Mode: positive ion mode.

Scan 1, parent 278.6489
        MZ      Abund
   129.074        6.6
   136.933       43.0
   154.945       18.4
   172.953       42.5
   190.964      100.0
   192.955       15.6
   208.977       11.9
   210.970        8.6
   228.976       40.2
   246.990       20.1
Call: Likely inorganic or metal-containing ion. (p = 0.80). RT 429 s.

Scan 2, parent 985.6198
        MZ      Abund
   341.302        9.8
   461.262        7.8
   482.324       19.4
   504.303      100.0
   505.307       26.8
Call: Ion formula probably C46H96N2NaO14P2+. RT 431 s.

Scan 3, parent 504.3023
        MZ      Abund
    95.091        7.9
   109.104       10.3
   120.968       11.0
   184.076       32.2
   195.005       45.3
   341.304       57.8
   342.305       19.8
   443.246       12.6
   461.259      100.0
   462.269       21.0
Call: Composition C23H48NNaO7P+; not identified further. This scan alone may not settle the call. RT 436 s.

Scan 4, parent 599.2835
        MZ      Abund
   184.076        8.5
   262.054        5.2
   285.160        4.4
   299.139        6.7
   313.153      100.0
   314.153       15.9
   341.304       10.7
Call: Tentatively C=CC1=C(C)C(=Cc2[nH]c(Cc3[nH]c(C=C4NC(=O)C(C=C)=C4C)c(C)c3CCC(=O)OC)c(CCC(=O)O)c2C)NC1=O or a related isomer (C34H38N4O6, [M+H]+). (p = 0.51). RT 436 s.
Possible structures for C34H38N4O6 [M+H]+ (probability): 0.21 C=CC1=C(C)C(=Cc2[nH]c(Cc3[nH]c(C=C4NC(=O)C(C)=C4C=C)c(C)c3CCC(=O)O)c(CCC(=O)OC)c2C)NC1=O; 0.07 C=CC1=C(C)C(=Cc2[nH]c(Cc3[nH]c(C=C4NC(=O)C(C)=C4C=C)c(C)c3CCC(=O)OC)c(CCC(=O)O)c2C)NC1=O; 0.07 C=CC1=C(C)C(=O)NC1=Cc1[nH]c(Cc2[nH]c(C=C3NC(=O)C(C)=C3C=C)c(C)c2CCC(=O)OC)c(CCC(=O)O)c1C; 0.06 COc1cc(-c2ccc(N(C)CCN(C)c3ccc(-c4cc(OC)c(C(C)=O)c(OC)c4)nc3)cn2)cc(OC)c1C(C)=O; 0.04 C=CC1=C(C)C(=Cc2[nH]c(Cc3[nH]c(C=C4NC(=O)C(C=C)=C4C)c(C)c3CCC(=O)OC)c(CCC(=O)O)c2C)NC1=O; 0.55 something else
Fragment ions: 184.076 C12H10NO+; 285.160 C17H21N2O2+; 299.139 C17H19N2O3+

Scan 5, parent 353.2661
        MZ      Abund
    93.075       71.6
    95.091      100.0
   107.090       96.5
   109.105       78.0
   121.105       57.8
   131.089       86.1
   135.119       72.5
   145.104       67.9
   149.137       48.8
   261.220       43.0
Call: Ion formula probably C21H37O4+. Another ion of the same compound would help confirm this. Much of the strong signal is not assigned to this ion. RT 440 s.

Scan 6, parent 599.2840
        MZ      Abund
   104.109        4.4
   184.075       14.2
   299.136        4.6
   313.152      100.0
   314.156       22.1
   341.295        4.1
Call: Tentatively C=CC1=C(C)C(=Cc2[nH]c(Cc3[nH]c(C=C4NC(=O)C(C=C)=C4C)c(C)c3CCC(=O)OC)c(CCC(=O)O)c2C)NC1=O or a related isomer (C34H38N4O6, [M+H]+). Class: Tetrapyrroles and derivatives. (p = 0.51). RT 442 s.
Possible structures for C34H38N4O6 [M+H]+ (probability): 0.21 C=CC1=C(C)C(=Cc2[nH]c(Cc3[nH]c(C=C4NC(=O)C(C)=C4C=C)c(C)c3CCC(=O)O)c(CCC(=O)OC)c2C)NC1=O; 0.07 C=CC1=C(C)C(=Cc2[nH]c(Cc3[nH]c(C=C4NC(=O)C(C)=C4C=C)c(C)c3CCC(=O)OC)c(CCC(=O)O)c2C)NC1=O; 0.07 C=CC1=C(C)C(=O)NC1=Cc1[nH]c(Cc2[nH]c(C=C3NC(=O)C(C)=C3C=C)c(C)c2CCC(=O)OC)c(CCC(=O)O)c1C; 0.06 COc1cc(-c2ccc(N(C)CCN(C)c3ccc(-c4cc(OC)c(C(C)=O)c(OC)c4)nc3)cn2)cc(OC)c1C(C)=O; 0.04 C=CC1=C(C)C(=Cc2[nH]c(Cc3[nH]c(C=C4NC(=O)C(C=C)=C4C)c(C)c3CCC(=O)OC)c(CCC(=O)O)c2C)NC1=O; 0.55 something else
Fragment ions: 184.075 C12H10NO+; 299.136 C12H19N4O5+; 313.152 C13H21N4O5+

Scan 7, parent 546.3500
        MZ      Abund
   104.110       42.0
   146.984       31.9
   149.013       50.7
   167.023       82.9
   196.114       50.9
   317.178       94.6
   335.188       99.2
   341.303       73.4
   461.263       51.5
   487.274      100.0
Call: Ion formula probably C26H54NNaO7P+. Class: Glycerophospholipids. (p = 0.84). RT 444 s.
Fragment ions: 146.984 C4H4O4P+; 196.114 C14H14N+; 461.263 C21H43NaO7P+ (loss of C5H11N)

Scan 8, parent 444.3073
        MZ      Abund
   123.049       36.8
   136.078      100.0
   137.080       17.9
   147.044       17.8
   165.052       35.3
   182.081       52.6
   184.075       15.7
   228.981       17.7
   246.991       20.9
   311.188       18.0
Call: Ion formula probably C27H42NO4+. This scan alone may not settle the call. Much of the strong signal is not assigned to this ion. RT 456 s.

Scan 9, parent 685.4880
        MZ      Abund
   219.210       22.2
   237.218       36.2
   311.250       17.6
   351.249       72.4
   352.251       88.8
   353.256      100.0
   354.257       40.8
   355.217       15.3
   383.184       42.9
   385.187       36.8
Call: Formula: undetermined. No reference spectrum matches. RT 459 s.

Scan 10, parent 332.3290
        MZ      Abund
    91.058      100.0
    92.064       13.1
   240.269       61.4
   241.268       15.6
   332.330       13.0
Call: Composition C23H42N+; not identified further. This scan alone may not settle the call. Much of the strong signal is not assigned to this ion. RT 468 s.

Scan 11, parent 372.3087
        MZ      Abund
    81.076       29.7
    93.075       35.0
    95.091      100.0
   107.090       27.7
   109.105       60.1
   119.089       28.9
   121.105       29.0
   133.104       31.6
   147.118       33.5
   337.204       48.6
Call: Composition C21H42NO4+; not identified further. Much of the strong signal is not assigned to this ion. RT 471 s.

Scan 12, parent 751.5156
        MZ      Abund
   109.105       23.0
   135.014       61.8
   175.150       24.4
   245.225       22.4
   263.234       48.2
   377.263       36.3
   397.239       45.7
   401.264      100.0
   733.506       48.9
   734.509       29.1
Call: Formula: undetermined. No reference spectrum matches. RT 471 s.

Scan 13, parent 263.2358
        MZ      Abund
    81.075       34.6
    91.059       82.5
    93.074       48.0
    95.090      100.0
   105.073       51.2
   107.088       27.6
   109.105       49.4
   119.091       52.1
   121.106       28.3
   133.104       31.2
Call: Composition C18H31O+; not identified further. This scan alone may not settle the call. Much of the strong signal is not assigned to this ion. RT 472 s.

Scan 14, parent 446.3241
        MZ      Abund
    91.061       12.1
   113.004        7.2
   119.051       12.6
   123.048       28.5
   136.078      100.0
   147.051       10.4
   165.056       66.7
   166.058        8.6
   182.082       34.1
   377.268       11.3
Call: Composition C27H44NO4+; not identified further. This scan alone may not settle the call. Much of the strong signal is not assigned to this ion. RT 479 s.

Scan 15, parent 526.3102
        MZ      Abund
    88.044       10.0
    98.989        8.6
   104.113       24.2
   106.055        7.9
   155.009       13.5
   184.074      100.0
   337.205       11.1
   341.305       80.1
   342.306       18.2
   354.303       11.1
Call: A weak lead: LPS 18:0, C24H48NO9P, [M+H]+. (p = 0.54). RT 481 s.
Fragment ions: 184.074 C5H15NO4P+; 341.305 C21H41O3+; 354.303 C21H40NO3+

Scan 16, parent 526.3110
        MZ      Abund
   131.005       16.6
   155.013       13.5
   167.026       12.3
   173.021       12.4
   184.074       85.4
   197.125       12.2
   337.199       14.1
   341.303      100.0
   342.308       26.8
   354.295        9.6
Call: Ion formula probably C24H49NO9P+. RT 485 s.

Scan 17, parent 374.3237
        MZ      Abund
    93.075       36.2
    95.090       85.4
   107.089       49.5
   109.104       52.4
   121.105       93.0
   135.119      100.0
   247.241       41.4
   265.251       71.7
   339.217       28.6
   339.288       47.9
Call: Composition C21H44NO4+; not identified further. Much of the strong signal is not assigned to this ion. RT 503 s.

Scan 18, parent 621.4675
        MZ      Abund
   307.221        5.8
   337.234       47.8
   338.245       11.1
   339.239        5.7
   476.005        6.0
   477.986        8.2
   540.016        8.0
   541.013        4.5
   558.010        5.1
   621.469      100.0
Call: Ion formula probably C35H66NaO7+. (p = 0.56). RT 507 s.
Fragment ions: 337.234 C18H34NaO4+; 621.469 C35H66NaO7+ precursor

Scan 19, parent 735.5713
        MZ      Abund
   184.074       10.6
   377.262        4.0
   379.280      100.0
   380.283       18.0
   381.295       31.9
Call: Ion formula probably C42H80NaO8+. This scan alone may not settle the call. RT 530 s.

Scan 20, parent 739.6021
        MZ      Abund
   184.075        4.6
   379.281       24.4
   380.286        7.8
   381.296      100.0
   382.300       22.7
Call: Composition C42H84NaO8+; not identified further. This scan alone may not settle the call. RT 536 s.

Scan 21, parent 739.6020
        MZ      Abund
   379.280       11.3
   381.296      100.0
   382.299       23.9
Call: Composition C42H84NaO8+; not identified further. This scan alone may not settle the call. RT 537 s.

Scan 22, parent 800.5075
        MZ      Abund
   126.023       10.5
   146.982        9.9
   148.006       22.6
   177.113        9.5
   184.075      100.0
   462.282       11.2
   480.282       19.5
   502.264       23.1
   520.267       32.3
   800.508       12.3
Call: A weak lead: PC 34:5;O3, C42H74NO11P, [M+H]+. This scan alone may not settle the call. (p = 0.55). RT 545 s.
Fragment ions: 184.075 C5H15NO4P+; 462.282 C19H45NO9P+; 520.267 C24H43NO9P+; 800.508 C42H75NO11P+ precursor

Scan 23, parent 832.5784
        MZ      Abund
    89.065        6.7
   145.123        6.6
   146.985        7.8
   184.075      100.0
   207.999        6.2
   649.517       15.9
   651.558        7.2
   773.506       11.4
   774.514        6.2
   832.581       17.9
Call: Likely formula C48H82NO8P ([M+H]+, ion C48H83NO8P+). Class: Glycerophospholipids. (p = 0.84). RT 583 s.
Fragment ions: 145.123 C8H17O2+; 146.985 C4H4O4P+; 184.075 C12H10NO+; 832.581 C48H83NO8P+ precursor

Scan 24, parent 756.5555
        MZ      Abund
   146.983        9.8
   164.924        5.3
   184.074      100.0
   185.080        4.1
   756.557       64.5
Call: Likely formula C42H78NO8P ([M+H]+, ion C42H79NO8P+). Class: Glycerophospholipids. (p = 0.93). RT 587 s.
Fragment ions: 184.074 C5H15NO4P+; 756.557 C42H79NO8P+ precursor

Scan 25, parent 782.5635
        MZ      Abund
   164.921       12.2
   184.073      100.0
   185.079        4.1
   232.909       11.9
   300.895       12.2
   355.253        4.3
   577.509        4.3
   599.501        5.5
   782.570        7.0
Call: Ion formula probably C44H81NO8P+. Class: Glycerophospholipids. (p = 0.76). RT 592 s.
Fragment ions: 184.073 C5H15NO4P+; 599.501 C39H67O4+; 782.570 C44H81NO8P+ precursor

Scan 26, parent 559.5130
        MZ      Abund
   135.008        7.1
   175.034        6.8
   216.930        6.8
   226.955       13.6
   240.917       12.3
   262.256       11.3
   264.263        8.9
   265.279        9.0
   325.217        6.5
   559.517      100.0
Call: Ion formula probably C34H68N2NaO2+. Another ion of the same compound would help confirm this. RT 635 s.

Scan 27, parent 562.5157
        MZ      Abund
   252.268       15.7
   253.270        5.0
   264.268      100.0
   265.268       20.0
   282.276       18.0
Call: Probably Cer 36:3;O2, C36H67NO3, as [M+H]+. This scan alone may not settle the call. (p = 0.76). RT 667 s.
Fragment ions: 252.268 C17H34N+; 264.268 C18H34N+

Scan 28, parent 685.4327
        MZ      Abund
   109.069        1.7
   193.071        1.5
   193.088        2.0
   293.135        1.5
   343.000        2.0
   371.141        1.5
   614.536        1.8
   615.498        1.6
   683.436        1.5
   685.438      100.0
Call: Ion formula probably C42H63NaO4P+. Another ion of the same compound would help confirm this. RT 714 s.

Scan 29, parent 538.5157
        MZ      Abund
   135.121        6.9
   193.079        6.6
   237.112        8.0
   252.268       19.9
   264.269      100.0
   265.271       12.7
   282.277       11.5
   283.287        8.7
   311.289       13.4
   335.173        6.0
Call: A weak lead: Cer 34:1;O2, C34H67NO3, [M+H]+. This scan alone may not settle the call. (p = 0.54). RT 715 s.
Fragment ions: 252.268 C17H34N+; 264.269 C18H34N+

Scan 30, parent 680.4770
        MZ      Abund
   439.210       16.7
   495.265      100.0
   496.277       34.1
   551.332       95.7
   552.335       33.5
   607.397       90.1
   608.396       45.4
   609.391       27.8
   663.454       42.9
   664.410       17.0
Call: [M+NH4]+ of C42H63O4P, probably Tris(2,4-di-tert-butylphenyl)phosphate, CC(C)(C)c1ccc(OP(=O)(Oc2ccc(C(C)(C)C)cc2C(C)(C)C)Oc2ccc(C(C)(C)C)cc2C(C)(C)C)c(C(C)(C)C)c1. Class: Organic phosphoric acids and derivatives. (p = 0.77). RT 717 s.
Possible structures for C42H63O4P [M+NH4]+ (probability): 0.77 Tris(2,4-di-tert-butylphenyl)phosphate, CC(C)(C)c1ccc(OP(=O)(Oc2ccc(C(C)(C)C)cc2C(C)(C)C)Oc2ccc(C(C)(C)C)cc2C(C)(C)C)c(C(C)(C)C)c1; 0.23 something else
Fragment ions: 495.265 C30H40O4P+; 496.277 C30H41O4P+•; 551.332 C34H48O4P+; 663.454 C42H64O4P+ (loss of NH3)

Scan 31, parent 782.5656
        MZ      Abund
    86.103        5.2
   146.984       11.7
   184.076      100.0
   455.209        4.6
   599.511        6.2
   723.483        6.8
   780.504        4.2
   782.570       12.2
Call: Probably PC 36:4, C44H80NO8P, as [M+H]+. (p = 0.76). RT 789 s.
Fragment ions: 146.984 C4H4O4P+; 184.076 C12H10NO+; 782.570 C44H81NO8P+ precursor

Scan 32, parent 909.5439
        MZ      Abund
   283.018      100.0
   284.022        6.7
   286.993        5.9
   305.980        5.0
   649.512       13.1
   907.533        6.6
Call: Probably PI 38:4, C47H83O13P, as [M+Na]+. (p = 0.80). RT 793 s.
Fragment ions: 283.018 C6H13NaO9P+; 286.993 C8H9NaO8P+

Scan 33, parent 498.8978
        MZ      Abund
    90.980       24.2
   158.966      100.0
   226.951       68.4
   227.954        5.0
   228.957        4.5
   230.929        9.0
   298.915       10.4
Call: Reads as salt cluster ion (C7H3O10F6Na6+). (p = 0.96). RT 797 s.

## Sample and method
Species: Mus musculus
Acquired on: maXis 4G
Material: jejunum
Extract: methanol-water (7:3)
Treatment: PLT bile acid gavage
Data set: Bile acids gavage experiment
